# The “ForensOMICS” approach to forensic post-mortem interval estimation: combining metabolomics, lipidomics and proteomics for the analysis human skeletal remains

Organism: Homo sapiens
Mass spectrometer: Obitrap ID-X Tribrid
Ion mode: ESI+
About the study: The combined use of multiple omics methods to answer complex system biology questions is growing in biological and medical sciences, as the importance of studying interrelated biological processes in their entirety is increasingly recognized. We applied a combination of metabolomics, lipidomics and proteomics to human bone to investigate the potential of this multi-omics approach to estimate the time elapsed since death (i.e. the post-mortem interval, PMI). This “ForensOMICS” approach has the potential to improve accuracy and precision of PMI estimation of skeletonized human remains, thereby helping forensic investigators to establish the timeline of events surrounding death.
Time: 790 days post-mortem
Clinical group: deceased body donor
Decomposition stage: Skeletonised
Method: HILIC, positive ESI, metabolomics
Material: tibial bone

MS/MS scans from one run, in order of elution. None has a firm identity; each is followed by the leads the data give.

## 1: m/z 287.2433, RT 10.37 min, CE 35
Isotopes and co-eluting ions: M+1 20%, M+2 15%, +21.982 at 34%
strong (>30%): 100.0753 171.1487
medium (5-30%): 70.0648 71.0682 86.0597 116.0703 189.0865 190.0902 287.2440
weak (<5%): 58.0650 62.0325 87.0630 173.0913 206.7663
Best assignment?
[M+H]+ of C14H30N4O2; best candidate, uncertain: N1,N12-Diacetylspermine, CC(=O)NCCCNCCCCNCCCNC(C)=O.
Assigned peaks: 58.0650 C3H8N+; 70.0648 C4H8N+; 86.0597 C4H8NO+; 100.0753 C5H10NO+; 116.0703 C5H10NO2+; 171.1487 C9H19N2O+; 287.2440 C14H31N4O2+ (precursor)
Structure candidates for C14H30N4O2 [M+H]+, most likely first: N1,N12-Diacetylspermine, CC(=O)NCCCNCCCCNCCCNC(C)=O, p=70%; not listed, p=30%

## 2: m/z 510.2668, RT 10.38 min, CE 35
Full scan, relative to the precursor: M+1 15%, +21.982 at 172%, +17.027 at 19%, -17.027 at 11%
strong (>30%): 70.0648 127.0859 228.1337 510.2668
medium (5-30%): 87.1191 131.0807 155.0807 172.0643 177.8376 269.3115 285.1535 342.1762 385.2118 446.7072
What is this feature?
Likely formula C22H35N7O7 ([M+H]+, ion C22H36N7O7+). A better scan would help confirm this.
Assigned peaks: 70.0648 C4H8N+; 127.0859 C6H11N2O+; 131.0807 C5H11N2O2+; 155.0807 C7H11N2O2+; 228.1337 C10H18N3O3+; 285.1535 C10H19N7O3+•; 342.1762 C14H24N5O5+; 510.2668 C22H36N7O7+ (precursor)

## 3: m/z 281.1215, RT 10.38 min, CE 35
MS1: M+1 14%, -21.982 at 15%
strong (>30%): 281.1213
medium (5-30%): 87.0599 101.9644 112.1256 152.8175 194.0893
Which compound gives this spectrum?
Best ion formula, uncertain: C10H18N4NaO4+. A better scan would help confirm this.

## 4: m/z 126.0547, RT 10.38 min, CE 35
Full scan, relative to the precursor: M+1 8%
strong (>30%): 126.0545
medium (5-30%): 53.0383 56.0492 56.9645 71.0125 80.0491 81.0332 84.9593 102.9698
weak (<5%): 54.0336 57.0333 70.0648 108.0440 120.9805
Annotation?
Likely formula C6H7NO2 ([M+H]+, ion C6H8NO2+).
Assigned peaks: 53.0383 C4H5+ (loss of C2H3NO2); 54.0336 C3H4N+ (loss of C3H4O2); 56.0492 C3H6N+ (loss of C3H2O2); 57.0333 C3H5O+ (loss of C3H3NO); 70.0648 C4H8N+ (loss of C2O2); 71.0125 C3H3O2+ (loss of C3H5N); 80.0491 C5H6N+ (loss of CH2O2); 81.0332 C5H5O+ (loss of CH3NO); 108.0440 C6H6NO+ (loss of H2O); 126.0545 C6H8NO2+ (precursor)
Structure candidates for C6H7NO2 [M+H]+, most likely first: 7-methyl-4H-1,4-oxazepin-5-one, CC1=CC(=O)NC=CO1, p=9%; 2-methyl-4H-1,4-oxazepin-5-one, CC1=CNC(=O)C=CO1, p=6%; Cc1occc(=O)c1N (in silico), p=4%; 2-methyl-1,4-oxazepin-6-ol, CC1=CN=CC(O)=CO1, p=3%; Cc1c(N)occc1=O (in silico), p=3%; not listed, p=75%

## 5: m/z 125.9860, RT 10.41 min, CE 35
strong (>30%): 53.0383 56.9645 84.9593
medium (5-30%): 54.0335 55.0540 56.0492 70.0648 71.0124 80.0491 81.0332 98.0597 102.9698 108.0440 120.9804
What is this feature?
Not annotated. The spectrum may be mixed.

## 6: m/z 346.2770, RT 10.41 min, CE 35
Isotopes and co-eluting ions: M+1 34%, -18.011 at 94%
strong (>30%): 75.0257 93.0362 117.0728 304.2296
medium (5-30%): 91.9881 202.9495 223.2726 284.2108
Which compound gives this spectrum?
Mass differences fit C3H6 to 304.2296. Candidate ion formulas, none certain: C19H40NO2S+, score 0.11.

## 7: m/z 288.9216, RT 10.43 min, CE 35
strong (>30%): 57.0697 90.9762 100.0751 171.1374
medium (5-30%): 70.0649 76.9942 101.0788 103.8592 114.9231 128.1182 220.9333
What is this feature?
No annotation.

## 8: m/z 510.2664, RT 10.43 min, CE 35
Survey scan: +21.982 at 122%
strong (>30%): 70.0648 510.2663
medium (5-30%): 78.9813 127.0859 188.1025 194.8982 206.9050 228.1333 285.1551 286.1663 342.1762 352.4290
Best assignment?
Likely formula C22H35N7O7 ([M+H]+, ion C22H36N7O7+). Class: Polypeptides. A better scan would help confirm this.
Assigned peaks: 70.0648 C4H8N+; 127.0859 C6H11N2O+; 188.1025 C7H14N3O3+; 228.1333 C10H18N3O3+; 285.1551 C12H21N4O4+; 286.1663 C17H22N2O2+•; 342.1762 C14H24N5O5+; 510.2663 C22H36N7O7+ (precursor)

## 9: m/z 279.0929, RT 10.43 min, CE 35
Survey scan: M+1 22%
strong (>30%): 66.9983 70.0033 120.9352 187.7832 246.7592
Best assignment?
Best ion formula, uncertain: C8H15N4O7+. Much of the strong signal is not assigned to this ion.

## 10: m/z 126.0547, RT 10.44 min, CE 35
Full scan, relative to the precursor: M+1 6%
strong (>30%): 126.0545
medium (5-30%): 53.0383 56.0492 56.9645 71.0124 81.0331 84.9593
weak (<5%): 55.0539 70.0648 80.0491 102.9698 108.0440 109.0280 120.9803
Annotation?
Likely formula C6H7NO2 ([M+H]+, ion C6H8NO2+).
Assigned peaks: 53.0383 C4H5+ (loss of C2H3NO2); 55.0539 C4H7+ (loss of C2HNO2); 56.0492 C3H6N+ (loss of C3H2O2); 70.0648 C4H8N+ (loss of C2O2); 71.0124 C3H3O2+ (loss of C3H5N); 80.0491 C5H6N+ (loss of CH2O2); 81.0331 C5H5O+ (loss of CH3NO); 108.0440 C6H6NO+ (loss of H2O); 109.0280 C6H5O2+ (loss of NH3); 126.0545 C6H8NO2+ (precursor)
Structure candidates for C6H7NO2 [M+H]+, most likely first: 7-methyl-4H-1,4-oxazepin-5-one, CC1=CC(=O)NC=CO1, p=9%; 2-methyl-4H-1,4-oxazepin-5-one, CC1=CNC(=O)C=CO1, p=6%; Cc1occc(=O)c1N (in silico), p=4%; 2-methyl-1,4-oxazepin-6-ol, CC1=CN=CC(O)=CO1, p=3%; Cc1c(N)occc1=O (in silico), p=3%; not listed, p=75%

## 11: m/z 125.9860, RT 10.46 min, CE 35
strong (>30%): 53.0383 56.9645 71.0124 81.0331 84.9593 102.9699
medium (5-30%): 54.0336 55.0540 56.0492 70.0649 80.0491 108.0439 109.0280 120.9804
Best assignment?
No annotation. The spectrum may be mixed.

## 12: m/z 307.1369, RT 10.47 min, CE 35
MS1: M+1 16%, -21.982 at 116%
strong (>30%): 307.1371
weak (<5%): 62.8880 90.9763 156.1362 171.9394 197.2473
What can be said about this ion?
Composition C12H20N4NaO4+; not identified further. Another ion of the same compound would help confirm this.

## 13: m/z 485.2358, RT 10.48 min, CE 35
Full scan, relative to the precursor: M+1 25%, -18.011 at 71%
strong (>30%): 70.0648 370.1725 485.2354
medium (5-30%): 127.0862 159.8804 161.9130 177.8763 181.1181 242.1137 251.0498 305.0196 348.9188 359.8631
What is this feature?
No annotation.

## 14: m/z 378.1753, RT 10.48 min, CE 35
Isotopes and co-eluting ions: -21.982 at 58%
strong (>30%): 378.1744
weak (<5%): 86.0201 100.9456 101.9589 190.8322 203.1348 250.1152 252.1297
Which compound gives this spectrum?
Composition C15H25N5NaO5+; not identified further. Another ion of the same compound would help confirm this.

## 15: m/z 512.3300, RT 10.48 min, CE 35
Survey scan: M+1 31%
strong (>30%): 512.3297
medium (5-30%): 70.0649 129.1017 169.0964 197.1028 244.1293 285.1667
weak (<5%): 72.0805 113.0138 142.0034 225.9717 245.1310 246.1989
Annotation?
Best ion formula, uncertain: C38H42N+. Possibly formed in the source.

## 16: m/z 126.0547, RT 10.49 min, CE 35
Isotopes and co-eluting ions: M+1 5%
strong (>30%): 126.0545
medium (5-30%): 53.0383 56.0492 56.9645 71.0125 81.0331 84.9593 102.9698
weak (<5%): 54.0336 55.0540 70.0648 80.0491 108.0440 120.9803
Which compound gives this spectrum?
Likely formula C6H7NO2 ([M+H]+, ion C6H8NO2+).
Assigned peaks: 53.0383 C4H5+ (loss of C2H3NO2); 54.0336 C3H4N+ (loss of C3H4O2); 55.0540 C4H7+ (loss of C2HNO2); 56.0492 C3H6N+ (loss of C3H2O2); 70.0648 C4H8N+ (loss of C2O2); 71.0125 C3H3O2+ (loss of C3H5N); 80.0491 C5H6N+ (loss of CH2O2); 81.0331 C5H5O+ (loss of CH3NO); 108.0440 C6H6NO+ (loss of H2O); 126.0545 C6H8NO2+ (precursor)
Structure candidates for C6H7NO2 [M+H]+, most likely first: 7-methyl-4H-1,4-oxazepin-5-one, CC1=CC(=O)NC=CO1, p=9%; 2-methyl-4H-1,4-oxazepin-5-one, CC1=CNC(=O)C=CO1, p=6%; Cc1occc(=O)c1N (in silico), p=4%; 2-methyl-1,4-oxazepin-6-ol, CC1=CN=CC(O)=CO1, p=3%; Cc1c(N)occc1=O (in silico), p=3%; not listed, p=75%

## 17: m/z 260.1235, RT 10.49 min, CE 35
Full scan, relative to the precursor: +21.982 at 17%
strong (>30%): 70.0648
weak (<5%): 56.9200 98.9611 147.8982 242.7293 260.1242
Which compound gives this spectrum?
Likely formula C10H17N3O5 ([M+H]+, ion C10H18N3O5+). A better scan would help confirm this.
Assigned peaks: 70.0648 C4H8N+; 260.1242 C10H18N3O5+ (precursor)
Structure candidates for C10H17N3O5 [M+H]+, most likely first: CC(N)C(=O)N1CC(O)CC1C(=O)NCC(=O)O, p=22%; not listed, p=78%

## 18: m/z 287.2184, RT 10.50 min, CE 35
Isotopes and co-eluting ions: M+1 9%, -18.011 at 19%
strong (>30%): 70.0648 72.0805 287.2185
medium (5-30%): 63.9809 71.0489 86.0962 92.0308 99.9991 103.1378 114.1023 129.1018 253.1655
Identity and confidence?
Likely formula C12H26N6O2 ([M+H]+, ion C12H27N6O2+). Class: Carboxylic acids and derivatives.
Assigned peaks: 70.0648 C4H8N+; 71.0489 C4H7O+; 72.0805 C4H10N+; 86.0962 C5H12N+; 114.1023 C5H12N3+; 129.1018 C6H13N2O+; 287.2185 C12H27N6O2+ (precursor)

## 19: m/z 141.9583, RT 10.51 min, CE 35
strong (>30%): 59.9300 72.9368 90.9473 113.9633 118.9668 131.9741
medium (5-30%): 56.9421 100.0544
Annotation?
Likely inorganic or metal-containing ion.

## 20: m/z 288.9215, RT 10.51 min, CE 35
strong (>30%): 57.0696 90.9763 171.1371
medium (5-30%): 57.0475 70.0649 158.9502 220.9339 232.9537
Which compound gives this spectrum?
Unassigned.

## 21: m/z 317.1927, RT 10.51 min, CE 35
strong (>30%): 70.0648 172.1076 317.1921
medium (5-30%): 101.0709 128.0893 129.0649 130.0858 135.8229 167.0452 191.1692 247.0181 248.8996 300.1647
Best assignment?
Likely formula C12H24N6O4 ([M+H]+, ion C12H25N6O4+). A better scan would help confirm this.
Assigned peaks: 70.0648 C4H8N+; 101.0709 C4H9N2O+; 129.0649 C5H9N2O2+; 130.0858 C6H12NO2+; 167.0452 C7H7N2O3+; 172.1076 C7H14N3O2+; 300.1647 C12H22N5O4+ (loss of NH3); 317.1921 C12H25N6O4+ (precursor)

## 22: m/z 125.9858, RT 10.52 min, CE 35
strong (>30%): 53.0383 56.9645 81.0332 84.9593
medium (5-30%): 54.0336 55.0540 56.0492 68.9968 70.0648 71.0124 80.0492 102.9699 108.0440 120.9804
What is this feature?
Unknown. The spectrum may be mixed.

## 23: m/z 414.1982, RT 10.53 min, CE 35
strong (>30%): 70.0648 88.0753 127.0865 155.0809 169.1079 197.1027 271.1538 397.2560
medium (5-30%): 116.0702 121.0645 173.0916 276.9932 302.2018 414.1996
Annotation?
Not annotated. The spectrum may be mixed.

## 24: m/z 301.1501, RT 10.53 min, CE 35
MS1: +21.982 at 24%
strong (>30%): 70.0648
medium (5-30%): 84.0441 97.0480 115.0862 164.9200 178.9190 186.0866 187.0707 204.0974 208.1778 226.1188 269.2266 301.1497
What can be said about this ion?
Likely Pro-Gln-Gly, NC(=O)CCC(NC(=O)C1CCCN1)C(=O)NCC(=O)O or a close isomer (C12H20N4O5, [M+H]+).
Assigned peaks: 70.0648 C4H8N+; 84.0441 C4H6NO+; 115.0862 C5H11N2O+; 186.0866 C7H12N3O3+; 187.0707 C7H11N2O4+; 204.0974 C7H14N3O4+ (loss of C5H7NO); 301.1497 C12H21N4O5+ (precursor)
Structure candidates for C12H20N4O5 [M+H]+, most likely first: Pro-Gln-Gly, NC(=O)CCC(NC(=O)C1CCCN1)C(=O)NCC(=O)O, p=75%; not listed, p=25%

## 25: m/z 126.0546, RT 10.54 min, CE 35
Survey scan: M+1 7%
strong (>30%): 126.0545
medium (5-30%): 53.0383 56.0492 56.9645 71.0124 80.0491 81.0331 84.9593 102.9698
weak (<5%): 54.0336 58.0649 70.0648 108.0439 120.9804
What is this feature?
Likely formula C6H7NO2 ([M+H]+, ion C6H8NO2+).
Assigned peaks: 53.0383 C4H5+ (loss of C2H3NO2); 54.0336 C3H4N+ (loss of C3H4O2); 56.0492 C3H6N+ (loss of C3H2O2); 70.0648 C4H8N+ (loss of C2O2); 71.0124 C3H3O2+ (loss of C3H5N); 80.0491 C5H6N+ (loss of CH2O2); 81.0331 C5H5O+ (loss of CH3NO); 108.0439 C6H6NO+ (loss of H2O); 126.0545 C6H8NO2+ (precursor)
Structure candidates for C6H7NO2 [M+H]+, most likely first: 7-methyl-4H-1,4-oxazepin-5-one, CC1=CC(=O)NC=CO1, p=9%; 2-methyl-4H-1,4-oxazepin-5-one, CC1=CNC(=O)C=CO1, p=6%; Cc1occc(=O)c1N (in silico), p=4%; 2-methyl-1,4-oxazepin-6-ol, CC1=CN=CC(O)=CO1, p=3%; Cc1c(N)occc1=O (in silico), p=3%; not listed, p=75%

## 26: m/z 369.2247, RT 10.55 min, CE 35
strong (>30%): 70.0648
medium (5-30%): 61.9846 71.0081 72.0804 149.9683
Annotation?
No annotation.

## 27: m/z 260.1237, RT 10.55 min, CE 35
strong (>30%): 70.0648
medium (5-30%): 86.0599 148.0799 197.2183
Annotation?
Best ion formula, uncertain: C10H18N3O5+.
Assigned peaks: 70.0648 C4H8N+; 86.0599 C4H8NO+
Structure candidates for C10H17N3O5 [M+H]+, most likely first: Ser-Pro-Gly, NC(CO)C(=O)N1CCCC1C(=O)NCC(=O)O, p=10%; not listed, p=90%

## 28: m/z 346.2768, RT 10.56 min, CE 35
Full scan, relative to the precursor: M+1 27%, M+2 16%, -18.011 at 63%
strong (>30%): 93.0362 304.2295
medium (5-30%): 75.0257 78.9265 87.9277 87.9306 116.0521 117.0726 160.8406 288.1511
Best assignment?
Mass differences fit C3H6 to 304.2295. Candidate ion formulas, none certain: C19H40NO2S+, score 0.30.

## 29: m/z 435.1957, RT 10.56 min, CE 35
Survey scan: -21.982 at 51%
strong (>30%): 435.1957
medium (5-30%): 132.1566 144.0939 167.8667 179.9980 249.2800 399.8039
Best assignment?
Best ion formula, uncertain: C17H28N6NaO6+. Another ion of the same compound would help confirm this.
